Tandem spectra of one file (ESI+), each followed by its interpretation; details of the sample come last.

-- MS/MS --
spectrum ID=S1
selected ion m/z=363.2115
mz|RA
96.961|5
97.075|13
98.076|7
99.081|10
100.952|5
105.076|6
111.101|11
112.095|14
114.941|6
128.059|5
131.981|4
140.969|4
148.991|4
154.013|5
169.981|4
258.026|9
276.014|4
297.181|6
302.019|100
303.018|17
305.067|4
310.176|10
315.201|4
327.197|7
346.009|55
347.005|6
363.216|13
Fragments with one fitting formula: 99.081 C6H11O+, 97.075 C5H9N2+. It comes off at 447 s.

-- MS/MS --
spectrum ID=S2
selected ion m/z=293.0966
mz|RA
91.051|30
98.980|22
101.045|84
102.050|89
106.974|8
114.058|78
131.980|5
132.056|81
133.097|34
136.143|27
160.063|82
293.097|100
The ion is C10H17N2O8+. Likely class: Carboxylic acids and derivatives. It comes off at 478 s.
Peaks: 91.051: C2H7N2O2+ | 132.056: C9H8O+• | 133.097: C5H13N2O2+ | 160.063: C9H8N2O+• | 293.097: C10H17N2O8+ precursor

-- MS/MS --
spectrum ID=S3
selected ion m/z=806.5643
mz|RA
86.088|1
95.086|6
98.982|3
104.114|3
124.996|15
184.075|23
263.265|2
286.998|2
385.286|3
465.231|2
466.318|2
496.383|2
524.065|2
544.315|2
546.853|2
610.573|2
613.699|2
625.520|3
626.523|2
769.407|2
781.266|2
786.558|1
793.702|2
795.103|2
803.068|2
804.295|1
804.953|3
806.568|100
Likely formula C46H80NO8P ([M+H]+, ion C46H81NO8P+). It comes off at 568 s.
Peaks: 95.086: C7H11+ | 184.075: C12H10NO+ | 610.573: C38H76NO4+ | 806.568: C46H81NO8P+ precursor

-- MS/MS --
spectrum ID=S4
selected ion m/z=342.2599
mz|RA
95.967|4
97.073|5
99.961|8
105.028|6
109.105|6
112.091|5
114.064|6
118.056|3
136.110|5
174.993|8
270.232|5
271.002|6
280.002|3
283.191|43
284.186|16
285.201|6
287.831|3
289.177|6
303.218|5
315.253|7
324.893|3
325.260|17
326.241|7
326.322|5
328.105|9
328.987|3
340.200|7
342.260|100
Formula candidates: C19H36NO4+ (score 0.21, explains 39%). It comes off at 498 s.

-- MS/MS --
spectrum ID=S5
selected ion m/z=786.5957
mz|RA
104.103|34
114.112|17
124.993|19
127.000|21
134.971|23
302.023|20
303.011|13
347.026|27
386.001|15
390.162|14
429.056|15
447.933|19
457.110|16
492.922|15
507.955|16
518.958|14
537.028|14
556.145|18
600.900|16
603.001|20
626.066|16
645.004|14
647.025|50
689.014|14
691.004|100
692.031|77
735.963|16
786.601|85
Best ion formula, uncertain: C44H85NO8P+. Much of the strong signal is not assigned to this ion. It comes off at 462 s.

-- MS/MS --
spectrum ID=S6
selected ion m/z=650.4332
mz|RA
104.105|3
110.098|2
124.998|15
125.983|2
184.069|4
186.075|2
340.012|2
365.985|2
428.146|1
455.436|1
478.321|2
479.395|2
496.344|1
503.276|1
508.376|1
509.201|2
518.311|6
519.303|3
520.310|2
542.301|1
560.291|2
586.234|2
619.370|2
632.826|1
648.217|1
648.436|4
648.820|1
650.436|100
Likely formula C33H64NO9P ([M+H]+, ion C33H65NO9P+). It comes off at 578 s.

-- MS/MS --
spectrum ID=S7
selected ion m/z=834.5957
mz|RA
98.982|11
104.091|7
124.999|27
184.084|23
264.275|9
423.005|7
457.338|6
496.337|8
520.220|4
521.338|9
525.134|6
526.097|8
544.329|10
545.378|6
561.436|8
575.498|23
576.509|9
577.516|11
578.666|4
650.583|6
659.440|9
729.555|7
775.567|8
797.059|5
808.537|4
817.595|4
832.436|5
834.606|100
Best ion formula, uncertain: C48H85NO8P+. This scan alone may not settle the call. It comes off at 577 s.
Peaks: 124.999: C2H6O4P+ | 521.338: C30H50O5P+ | 544.329: C32H49O5P+• | 575.498: C37H67O4+ | 577.516: C37H69O4+ | 659.440: C39H64O6P+ | 729.555: C45H78O5P+ | 817.595: C48H84NO7P+• | 834.606: C48H85NO8P+ precursor

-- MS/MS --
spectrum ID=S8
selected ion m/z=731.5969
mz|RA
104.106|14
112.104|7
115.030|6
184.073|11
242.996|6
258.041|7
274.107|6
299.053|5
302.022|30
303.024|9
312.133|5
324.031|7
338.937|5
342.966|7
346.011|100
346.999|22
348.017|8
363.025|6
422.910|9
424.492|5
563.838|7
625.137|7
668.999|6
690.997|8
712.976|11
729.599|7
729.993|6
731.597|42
Best ion formula, uncertain: C41H84N2O6P+. This scan alone may not settle the call. It comes off at 484 s.

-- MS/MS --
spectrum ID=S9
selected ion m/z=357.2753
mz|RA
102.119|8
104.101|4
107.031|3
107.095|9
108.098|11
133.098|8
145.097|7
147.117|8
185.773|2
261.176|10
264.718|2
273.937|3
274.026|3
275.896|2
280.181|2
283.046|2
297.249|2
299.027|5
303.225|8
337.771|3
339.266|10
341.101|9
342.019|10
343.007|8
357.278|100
Mass differences fit H2O to 339.266. Fragments with one fitting formula: 147.117 C11H15+. It comes off at 546 s.

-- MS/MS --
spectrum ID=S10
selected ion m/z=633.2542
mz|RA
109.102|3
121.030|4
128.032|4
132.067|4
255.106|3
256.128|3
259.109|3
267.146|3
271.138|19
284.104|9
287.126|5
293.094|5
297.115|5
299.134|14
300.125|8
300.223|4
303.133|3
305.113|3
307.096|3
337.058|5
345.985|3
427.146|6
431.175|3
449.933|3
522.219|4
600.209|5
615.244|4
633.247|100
Formula candidates: C30H41N4O9S+ (score 0.10, explains 100%). Mass differences fit H2O to 615.244. It comes off at 505 s.

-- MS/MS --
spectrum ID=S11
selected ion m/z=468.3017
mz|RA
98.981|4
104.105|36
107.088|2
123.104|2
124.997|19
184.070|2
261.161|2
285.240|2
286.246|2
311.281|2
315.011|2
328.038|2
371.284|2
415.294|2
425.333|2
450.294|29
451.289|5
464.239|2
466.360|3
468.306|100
The ion is C22H47NO7P+. This scan alone may not settle the call. It comes off at 542 s.

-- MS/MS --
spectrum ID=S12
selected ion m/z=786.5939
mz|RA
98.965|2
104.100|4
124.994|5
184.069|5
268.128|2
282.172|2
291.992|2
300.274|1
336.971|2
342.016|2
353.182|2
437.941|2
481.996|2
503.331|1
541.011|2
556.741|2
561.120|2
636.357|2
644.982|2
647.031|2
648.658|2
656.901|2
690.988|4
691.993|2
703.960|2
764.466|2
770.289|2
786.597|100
Best ion formula, uncertain: C44H85NO8P+. It comes off at 496 s.

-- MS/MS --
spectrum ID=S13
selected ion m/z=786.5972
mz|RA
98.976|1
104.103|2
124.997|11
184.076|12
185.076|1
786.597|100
The ion is C44H85NO8P+. It comes off at 559 s.

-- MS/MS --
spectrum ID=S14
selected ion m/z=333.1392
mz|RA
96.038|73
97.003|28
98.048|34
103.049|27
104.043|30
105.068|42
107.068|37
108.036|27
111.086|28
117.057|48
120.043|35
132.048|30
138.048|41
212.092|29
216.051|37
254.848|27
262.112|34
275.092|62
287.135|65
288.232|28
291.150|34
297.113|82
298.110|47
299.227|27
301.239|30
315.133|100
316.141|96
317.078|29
Mass differences fit CH2O2 to 287.135. Fragments with one fitting formula: 103.049 C3H7N2O2+. It comes off at 417 s.

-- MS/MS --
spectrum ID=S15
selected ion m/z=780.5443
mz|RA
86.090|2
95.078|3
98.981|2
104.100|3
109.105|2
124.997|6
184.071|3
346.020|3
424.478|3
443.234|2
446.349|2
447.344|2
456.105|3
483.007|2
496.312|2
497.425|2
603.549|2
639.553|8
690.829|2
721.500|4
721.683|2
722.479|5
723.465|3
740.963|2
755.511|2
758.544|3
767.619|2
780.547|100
Best ion formula, uncertain: C44H79NO8P+. It comes off at 558 s.

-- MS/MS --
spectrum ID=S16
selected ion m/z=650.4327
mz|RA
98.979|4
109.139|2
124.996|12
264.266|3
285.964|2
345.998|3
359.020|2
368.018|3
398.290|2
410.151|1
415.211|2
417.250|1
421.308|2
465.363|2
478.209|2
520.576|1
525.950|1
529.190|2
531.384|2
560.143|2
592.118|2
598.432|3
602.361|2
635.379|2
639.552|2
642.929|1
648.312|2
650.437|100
Best ion formula, uncertain: C33H65NO9P+. This scan alone may not settle the call. It comes off at 538 s.

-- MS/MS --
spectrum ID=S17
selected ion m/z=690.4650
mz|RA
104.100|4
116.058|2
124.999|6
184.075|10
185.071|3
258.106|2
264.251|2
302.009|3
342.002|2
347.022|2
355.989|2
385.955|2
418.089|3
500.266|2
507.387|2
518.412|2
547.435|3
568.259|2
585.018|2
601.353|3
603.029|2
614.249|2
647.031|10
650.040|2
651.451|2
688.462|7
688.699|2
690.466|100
Best ion formula, uncertain: C36H69NO9P+. It comes off at 545 s.

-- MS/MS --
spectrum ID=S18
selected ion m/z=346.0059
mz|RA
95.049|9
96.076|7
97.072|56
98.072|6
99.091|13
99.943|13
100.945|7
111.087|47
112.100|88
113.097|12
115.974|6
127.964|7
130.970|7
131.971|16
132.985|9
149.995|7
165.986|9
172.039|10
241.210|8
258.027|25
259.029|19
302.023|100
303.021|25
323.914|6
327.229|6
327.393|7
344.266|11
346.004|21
Fragments with one fitting formula: 99.091 C5H11N2+, 95.049 C6H7O+. It comes off at 505 s.

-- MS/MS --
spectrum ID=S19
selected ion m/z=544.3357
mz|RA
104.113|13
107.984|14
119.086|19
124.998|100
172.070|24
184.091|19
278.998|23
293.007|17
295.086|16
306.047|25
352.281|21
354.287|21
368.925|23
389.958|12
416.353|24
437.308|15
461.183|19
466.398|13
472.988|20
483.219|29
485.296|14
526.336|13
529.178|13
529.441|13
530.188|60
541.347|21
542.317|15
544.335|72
Best ion formula, uncertain: C28H51NO7P+. It comes off at 528 s.

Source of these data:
Organism or sample type: Homo sapiens
Acquired on: micrOTOF-Q II
Study design: Metabolomics and lipidomics of cells infected with SARS-CoV-2 to find biomarkers of the inflammatory condition.
This injection: method: HPLC-MS, micrOTOF-Q II
Project: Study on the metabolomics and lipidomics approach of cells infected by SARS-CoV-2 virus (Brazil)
